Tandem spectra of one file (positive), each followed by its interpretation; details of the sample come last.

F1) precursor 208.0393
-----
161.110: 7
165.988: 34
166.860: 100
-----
Likely inorganic or metal-containing ion. RT 2090 s.

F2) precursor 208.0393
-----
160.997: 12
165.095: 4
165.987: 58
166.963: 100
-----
Likely inorganic or metal-containing ion. A better scan would help confirm this. RT 2085 s.

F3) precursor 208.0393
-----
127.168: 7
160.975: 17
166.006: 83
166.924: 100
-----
Likely inorganic or metal-containing ion. RT 2082 s.

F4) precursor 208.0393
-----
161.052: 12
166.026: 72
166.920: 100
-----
Likely inorganic or metal-containing ion. A better scan would help confirm this. RT 2087 s.

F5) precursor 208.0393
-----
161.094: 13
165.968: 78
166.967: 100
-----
Likely inorganic or metal-containing ion. A better scan would help confirm this. RT 2084 s.

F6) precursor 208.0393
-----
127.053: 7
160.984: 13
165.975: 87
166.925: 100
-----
Likely inorganic or metal-containing ion. RT 2086 s.

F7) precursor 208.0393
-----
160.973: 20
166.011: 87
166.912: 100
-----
Likely inorganic or metal-containing ion. A better scan would help confirm this. RT 2083 s.

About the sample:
Organism or sample type: Thalassiosira pseudonana
Instrument: Thermo Scientific LTQ FT Ultra
Sample metadata: extract: 90:10 water:acetonitrile; method: reverse phase LC, LTQ FT Ultra, ESI positive
Data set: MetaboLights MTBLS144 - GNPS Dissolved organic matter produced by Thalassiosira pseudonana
